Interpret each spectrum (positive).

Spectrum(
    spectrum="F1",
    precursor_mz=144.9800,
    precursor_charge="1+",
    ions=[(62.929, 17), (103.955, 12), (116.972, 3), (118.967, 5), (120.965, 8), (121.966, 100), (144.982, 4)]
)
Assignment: Likely inorganic or metal-containing ion. tR 9.8 min.

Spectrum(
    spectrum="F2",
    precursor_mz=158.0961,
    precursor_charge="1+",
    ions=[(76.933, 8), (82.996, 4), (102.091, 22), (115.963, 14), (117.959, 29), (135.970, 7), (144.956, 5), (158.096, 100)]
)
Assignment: Likely inorganic or metal-containing ion. This scan alone may not settle the call. tR 9.9 min.

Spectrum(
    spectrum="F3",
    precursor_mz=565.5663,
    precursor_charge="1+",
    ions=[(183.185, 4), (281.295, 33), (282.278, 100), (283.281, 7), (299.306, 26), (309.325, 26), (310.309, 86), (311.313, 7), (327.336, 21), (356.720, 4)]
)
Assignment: [M+H]+ of C36H72N2O2; probably N-[2-(hexadecanoylamino)ethyl]octadecanamide, CCCCCCCCCCCCCCCCCC(=O)NCCNC(=O)CCCCCCCCCCCCCCC or a near isomer. Class: Fatty Acyls. tR 10.0 min.
Structure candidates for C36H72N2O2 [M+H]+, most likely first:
73% N-[2-(hexadecanoylamino)ethyl]octadecanamide, CCCCCCCCCCCCCCCCCC(=O)NCCNC(=O)CCCCCCCCCCCCCCC
27% other
Assigned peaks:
183.185: C11H23N2+
281.295: C18H37N2+
282.278: C18H36NO+
299.306: C18H39N2O+
309.325: C20H41N2+
310.309: C20H40NO+
327.336: C20H43N2O+

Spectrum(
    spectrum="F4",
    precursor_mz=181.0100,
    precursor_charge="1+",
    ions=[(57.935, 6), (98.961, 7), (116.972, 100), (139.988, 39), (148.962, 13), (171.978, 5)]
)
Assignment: Likely inorganic or metal-containing ion. tR 10.0 min.

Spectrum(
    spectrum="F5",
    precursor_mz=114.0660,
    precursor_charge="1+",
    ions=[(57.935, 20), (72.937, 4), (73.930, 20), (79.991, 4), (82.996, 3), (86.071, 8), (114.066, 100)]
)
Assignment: Tentative composition C4H8N3O+. tR 10.1 min.

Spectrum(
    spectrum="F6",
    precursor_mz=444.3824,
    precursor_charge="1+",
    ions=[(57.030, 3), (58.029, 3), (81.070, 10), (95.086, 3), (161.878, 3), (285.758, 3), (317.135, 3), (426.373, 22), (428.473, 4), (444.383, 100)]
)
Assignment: The ion is C29H50NO2+. This scan alone may not settle the call. tR 10.1 min.
Structure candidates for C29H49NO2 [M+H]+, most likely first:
18% COC1CCC2(C)C3CCC4(C)C(C(C)CCCC(C)C)CCC4C3CC(C#N)C2(O)C1
3% CCC1CCCCN1C(=O)C1CCC2C3CCC4CC(C)(O)CCC4(CC)C3CCC12C
79% other
Assigned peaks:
58.029: C2H4NO+
81.070: C6H9+
95.086: C7H11+
426.373: C29H48NO+ loss of H2O
444.383: precursor

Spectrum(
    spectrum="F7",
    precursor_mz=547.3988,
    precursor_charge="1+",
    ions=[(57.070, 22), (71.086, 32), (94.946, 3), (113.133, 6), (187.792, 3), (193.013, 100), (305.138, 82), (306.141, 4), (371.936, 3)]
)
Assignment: Ion C33H55O6+, likely [M+H]+ of C33H54O6; structure open. Class: Benzene and substituted derivatives. tR 10.1 min.
Structure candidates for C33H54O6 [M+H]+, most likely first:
30% Tris(2-ethylhexyl)trimellitate, CCCCC(CC)COC(=O)c1ccc(C(=O)OCC(CC)CCCC)c(C(=O)OCC(CC)CCCC)c1
12% tris(6-methylheptyl) benzene-1,2,4-tricarboxylate, CC(C)CCCCCOC(=O)c1ccc(C(=O)OCCCCCC(C)C)c(C(=O)OCCCCCC(C)C)c1
11% trioctyl benzene-1,2,4-tricarboxylate, CCCCCCCCOC(=O)c1ccc(C(=O)OCCCCCCCC)c(C(=O)OCCCCCCCC)c1
4% tris(2-ethylhexyl) benzene-1,2,3-tricarboxylate, CCCCC(CC)COC(=O)c1cccc(C(=O)OCC(CC)CCCC)c1C(=O)OCC(CC)CCCC
4% tris(6-methylheptyl) benzene-1,2,3-tricarboxylate, CC(C)CCCCCOC(=O)c1cccc(C(=O)OCCCCCC(C)C)c1C(=O)OCCCCCC(C)C
39% other
Assigned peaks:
57.070: C4H9+
71.086: C5H11+
113.133: C8H17+
193.013: C9H5O5+
305.138: C17H21O5+

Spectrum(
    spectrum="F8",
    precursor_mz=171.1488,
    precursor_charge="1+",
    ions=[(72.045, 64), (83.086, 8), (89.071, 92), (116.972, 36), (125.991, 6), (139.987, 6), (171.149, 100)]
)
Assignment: Tentatively 3-Cyclohexyl-1,1-dimethylurea, CN(C)C(=O)NC1CCCCC1 (C9H18N2O, [M+H]+). tR 10.2 min.
Structure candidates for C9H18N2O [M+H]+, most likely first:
57% 3-Cyclohexyl-1,1-dimethylurea, CN(C)C(=O)NC1CCCCC1
43% other
Assigned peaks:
72.045: C3H6NO+ loss of C6H13N
83.086: C6H11+ loss of C3H8N2O
89.071: C3H9N2O+ loss of C6H10
171.149: precursor

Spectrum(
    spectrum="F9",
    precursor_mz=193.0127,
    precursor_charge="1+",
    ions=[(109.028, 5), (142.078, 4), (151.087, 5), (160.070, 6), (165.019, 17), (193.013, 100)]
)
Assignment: Ion C9H5O5+, likely [M+H]+ of C9H4O5; structure open. This scan alone may not settle the call. tR 10.2 min.
Structure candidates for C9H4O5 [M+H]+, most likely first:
41% Trimellitic anhydride, O=C(O)c1ccc2c(c1)C(=O)OC2=O
20% 3H-furo[3,4-f][1,2]benzodioxole-5,7-dione, O=C1OC(=O)c2cc3c(cc21)COO3
5% 2-hydroxy-5,6-dioxo-1-benzofuran-3-carbaldehyde, O=Cc1c(O)oc2c1=CC(=O)C(=O)C=2
34% other
Assigned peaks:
109.028: C6H5O2+ loss of C3O3
165.019: C8H5O4+ loss of CO
193.013: precursor

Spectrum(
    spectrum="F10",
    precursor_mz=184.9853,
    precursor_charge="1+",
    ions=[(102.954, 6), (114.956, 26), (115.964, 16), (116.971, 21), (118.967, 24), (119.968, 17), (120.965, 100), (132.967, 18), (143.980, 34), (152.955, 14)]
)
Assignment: Likely inorganic or metal-containing ion. tR 10.2 min.

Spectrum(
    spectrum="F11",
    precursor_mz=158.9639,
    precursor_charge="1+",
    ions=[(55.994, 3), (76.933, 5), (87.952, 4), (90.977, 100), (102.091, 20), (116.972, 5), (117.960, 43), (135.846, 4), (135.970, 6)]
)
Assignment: Likely inorganic or metal-containing ion. tR 10.2 min.

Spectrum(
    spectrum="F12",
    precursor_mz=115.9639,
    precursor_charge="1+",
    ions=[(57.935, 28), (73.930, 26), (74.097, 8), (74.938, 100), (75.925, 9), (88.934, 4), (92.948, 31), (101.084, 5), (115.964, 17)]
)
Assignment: Likely inorganic or metal-containing ion. tR 10.2 min.

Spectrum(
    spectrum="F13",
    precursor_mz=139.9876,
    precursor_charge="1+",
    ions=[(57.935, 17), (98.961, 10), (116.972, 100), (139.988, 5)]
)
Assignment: Likely inorganic or metal-containing ion. tR 10.3 min.

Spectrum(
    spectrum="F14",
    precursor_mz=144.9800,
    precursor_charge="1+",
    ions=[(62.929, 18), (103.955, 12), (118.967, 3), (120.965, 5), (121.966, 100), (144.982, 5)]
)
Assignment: Likely inorganic or metal-containing ion. tR 10.3 min.

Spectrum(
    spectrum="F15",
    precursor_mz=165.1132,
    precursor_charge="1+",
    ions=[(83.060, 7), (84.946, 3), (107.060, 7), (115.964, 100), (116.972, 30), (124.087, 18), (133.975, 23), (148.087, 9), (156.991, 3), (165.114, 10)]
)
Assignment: Tentative composition C8H13N4+. This scan alone may not settle the call. Some main peaks are unassigned, so the spectrum may be mixed. tR 10.3 min.

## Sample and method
Organism or sample type: Mus musculus
Mass spectrometer: Q Exactive
Preparation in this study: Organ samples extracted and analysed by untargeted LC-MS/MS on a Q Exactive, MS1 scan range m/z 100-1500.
Run details: material: brain; sex: female
Title: ABX 3D Mouse Plates 22-28
Tags: 3DMouse
